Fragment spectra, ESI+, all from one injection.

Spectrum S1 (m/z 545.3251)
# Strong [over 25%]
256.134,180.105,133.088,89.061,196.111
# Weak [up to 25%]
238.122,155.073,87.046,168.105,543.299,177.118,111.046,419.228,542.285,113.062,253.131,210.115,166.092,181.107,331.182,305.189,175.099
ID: Fragments with one fitting formula: 111.046 C6H7O2+, 89.061 C4H9O2+. No confident formula. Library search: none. tR 4.3 min.

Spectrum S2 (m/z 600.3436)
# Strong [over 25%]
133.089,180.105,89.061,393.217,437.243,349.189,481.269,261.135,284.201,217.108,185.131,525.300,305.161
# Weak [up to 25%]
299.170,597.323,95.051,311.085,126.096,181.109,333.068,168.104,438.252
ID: Fragments with one fitting formula: 89.061 C4H9O2+. No confident formula. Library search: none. tR 4.3 min.

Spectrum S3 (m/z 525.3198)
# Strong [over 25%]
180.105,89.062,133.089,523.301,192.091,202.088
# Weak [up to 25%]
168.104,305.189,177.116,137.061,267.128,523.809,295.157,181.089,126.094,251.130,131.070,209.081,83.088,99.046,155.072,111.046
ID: No confident formula. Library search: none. tR 4.6 min.

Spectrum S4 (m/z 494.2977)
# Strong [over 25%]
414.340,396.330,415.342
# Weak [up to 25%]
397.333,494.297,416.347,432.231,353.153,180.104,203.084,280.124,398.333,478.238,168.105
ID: C27H44NO5S+; most likely C27H43NO5S as [M+H]+. No structure assigned. Estimated probability 0.81. tR 4.7 min.
Peak formulas, by exact mass: 494.297 = precursor | 414.340 = C27H44NO2+ loss of SO3 | 396.330 = C27H42NO+ loss of H2O4S

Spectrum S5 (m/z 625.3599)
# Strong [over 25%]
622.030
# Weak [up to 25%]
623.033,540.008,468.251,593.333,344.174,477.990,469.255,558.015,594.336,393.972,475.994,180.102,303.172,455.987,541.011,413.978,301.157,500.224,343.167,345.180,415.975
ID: Tentative composition C34H49N4O7+. A better scan would help confirm this. Some main peaks are unassigned, so the spectrum may be mixed. tR 4.8 min.

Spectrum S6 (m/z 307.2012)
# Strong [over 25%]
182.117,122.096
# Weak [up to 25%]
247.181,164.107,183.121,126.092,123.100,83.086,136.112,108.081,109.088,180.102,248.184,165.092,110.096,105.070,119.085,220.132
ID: Tentative composition C17H27N2O3+. Estimated probability 0.51. tR 4.8 min.
Peak formulas, by exact mass: 247.181 = C15H23N2O+ loss of C2H4O2 | 182.117 = C10H16NO2+ | 164.107 = C10H14NO+ | 126.092 = C7H12NO+ | 122.096 = C8H12N+ | 83.086 = C6H11+

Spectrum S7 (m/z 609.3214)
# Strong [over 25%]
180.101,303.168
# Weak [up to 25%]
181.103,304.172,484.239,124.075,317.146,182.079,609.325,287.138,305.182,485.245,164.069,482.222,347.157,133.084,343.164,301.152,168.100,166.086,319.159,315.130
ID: C33H43N4O7+; most likely C33H42N4O7 as [M+H]+. No structure assigned. What was isolated is the M+2 isotope of that ion. Estimated probability 0.72. tR 4.9 min.

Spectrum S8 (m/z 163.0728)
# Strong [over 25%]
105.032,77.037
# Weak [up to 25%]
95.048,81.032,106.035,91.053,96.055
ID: No confident formula. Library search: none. tR 5.0 min.

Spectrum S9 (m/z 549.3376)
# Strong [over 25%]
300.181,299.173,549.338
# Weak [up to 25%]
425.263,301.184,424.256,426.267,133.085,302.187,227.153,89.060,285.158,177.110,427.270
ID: C32H45N4O4+; most likely C32H44N4O4 as [M+H]+. No structure assigned. Likely class: Tetrapyrroles and derivatives. A better scan would help confirm this. Estimated probability 0.81. tR 5.1 min.
Peak formulas, by exact mass: 549.338 = precursor | 425.263 = C29H33N2O+ | 424.256 = C25H34N3O3+

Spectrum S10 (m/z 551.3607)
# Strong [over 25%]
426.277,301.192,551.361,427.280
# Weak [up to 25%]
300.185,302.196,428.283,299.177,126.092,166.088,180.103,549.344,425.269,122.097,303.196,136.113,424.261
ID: Tentative composition C32H47N4O4+. Estimated probability 0.50. tR 5.2 min.

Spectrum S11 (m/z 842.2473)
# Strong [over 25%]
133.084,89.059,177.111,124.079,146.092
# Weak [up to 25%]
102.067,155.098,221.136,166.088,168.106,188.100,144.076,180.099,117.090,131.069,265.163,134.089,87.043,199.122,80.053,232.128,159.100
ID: Fragments with one fitting formula: 89.059 C4H9O2+, 87.043 C4H7O2+. No confident formula. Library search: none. tR 5.5 min.

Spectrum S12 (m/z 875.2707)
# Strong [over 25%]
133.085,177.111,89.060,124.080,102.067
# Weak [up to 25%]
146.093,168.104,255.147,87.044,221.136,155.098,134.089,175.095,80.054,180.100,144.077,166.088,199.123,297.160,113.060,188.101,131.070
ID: Fragments with one fitting formula: 89.060 C4H9O2+, 87.044 C4H7O2+. No confident formula. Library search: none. tR 5.5 min.

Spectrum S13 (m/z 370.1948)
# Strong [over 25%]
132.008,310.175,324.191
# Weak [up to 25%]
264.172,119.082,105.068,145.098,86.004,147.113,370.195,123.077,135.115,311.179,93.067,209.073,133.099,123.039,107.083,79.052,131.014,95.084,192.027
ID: Precursor loses CH2O2 to 324.191, C2H4O2 to 310.175. No confident formula. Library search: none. tR 5.7 min.

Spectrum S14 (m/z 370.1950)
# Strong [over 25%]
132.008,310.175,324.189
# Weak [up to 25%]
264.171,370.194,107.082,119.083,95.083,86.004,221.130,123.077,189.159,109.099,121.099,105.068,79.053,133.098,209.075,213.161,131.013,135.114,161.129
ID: Precursor loses CH2O2 to 324.189, C2H4O2 to 310.175. No confident formula. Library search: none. tR 5.7 min.

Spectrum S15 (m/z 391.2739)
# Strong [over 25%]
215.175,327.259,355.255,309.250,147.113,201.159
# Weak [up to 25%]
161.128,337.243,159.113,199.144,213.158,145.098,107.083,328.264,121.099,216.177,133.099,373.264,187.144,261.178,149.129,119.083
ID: Precursor loses H2O to 373.264, 2 H2O to 355.255, 3 H2O to 337.243, CH2O2 + H2O to 327.259. Formula candidates: C18H39N4O3S+ (score 0.09, explains 94%). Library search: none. tR 5.9 min.

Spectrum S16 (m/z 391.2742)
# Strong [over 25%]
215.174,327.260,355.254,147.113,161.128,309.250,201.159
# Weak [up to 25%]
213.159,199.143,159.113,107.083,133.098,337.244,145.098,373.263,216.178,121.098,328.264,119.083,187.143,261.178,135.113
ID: Precursor loses H2O to 373.263, 2 H2O to 355.254, 3 H2O to 337.244, CH2O2 + H2O to 327.260. Formula candidates: C18H39N4O3S+ (score 0.09, explains 95%). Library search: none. tR 5.9 min.

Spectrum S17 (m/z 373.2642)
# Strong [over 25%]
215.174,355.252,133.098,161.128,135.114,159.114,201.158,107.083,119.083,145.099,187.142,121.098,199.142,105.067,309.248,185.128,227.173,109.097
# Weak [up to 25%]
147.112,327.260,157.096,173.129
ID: Precursor loses H2O to 355.252, CH2O2 to 327.260, CH2O2 + H2O to 309.248. No confident formula. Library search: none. tR 5.9 min.

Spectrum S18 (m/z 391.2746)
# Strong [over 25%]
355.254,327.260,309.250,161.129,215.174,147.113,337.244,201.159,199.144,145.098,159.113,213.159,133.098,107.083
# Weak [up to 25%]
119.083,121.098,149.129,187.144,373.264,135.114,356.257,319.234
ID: Precursor loses H2O to 373.264, 2 H2O to 355.254, 3 H2O to 337.244, CH2O2 + H2O to 327.260. No confident formula. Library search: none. tR 6.0 min.

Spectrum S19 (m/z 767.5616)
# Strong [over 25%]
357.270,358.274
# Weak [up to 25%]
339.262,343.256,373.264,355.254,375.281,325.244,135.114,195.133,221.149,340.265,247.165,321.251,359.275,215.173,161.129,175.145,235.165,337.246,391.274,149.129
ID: Tentative composition C48H77O7+. What was isolated is the M+2 isotope of that ion. tR 6.1 min.

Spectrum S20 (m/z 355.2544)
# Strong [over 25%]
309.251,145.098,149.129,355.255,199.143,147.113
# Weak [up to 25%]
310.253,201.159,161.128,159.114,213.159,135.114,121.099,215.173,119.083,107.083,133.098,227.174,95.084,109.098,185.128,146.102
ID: Precursor loses CH2O2 to 309.251. Formula candidates: C19H36N2O2P+ (score 0.41, explains 96%). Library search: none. tR 6.2 min.

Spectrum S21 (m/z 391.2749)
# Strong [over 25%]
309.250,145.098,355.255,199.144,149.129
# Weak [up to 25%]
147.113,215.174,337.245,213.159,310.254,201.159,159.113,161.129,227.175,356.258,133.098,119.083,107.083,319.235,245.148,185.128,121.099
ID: Precursor loses 2 H2O to 355.255, 3 H2O to 337.245. No confident formula. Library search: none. tR 6.2 min.

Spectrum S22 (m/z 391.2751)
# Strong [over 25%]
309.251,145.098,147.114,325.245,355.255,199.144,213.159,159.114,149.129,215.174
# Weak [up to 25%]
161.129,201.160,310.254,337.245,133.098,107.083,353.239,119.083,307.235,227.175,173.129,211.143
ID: Precursor loses 2 H2O to 355.255, 3 H2O to 337.245. No confident formula. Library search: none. tR 6.2 min.

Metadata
Organism or sample type: Homo sapiens
Acquired on: maXis
Extract: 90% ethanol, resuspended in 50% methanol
Material: feces (swab extract)
Method: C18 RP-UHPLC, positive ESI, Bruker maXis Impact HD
Project: feeding study
Tags: human, fecal, swab wash test
Accession: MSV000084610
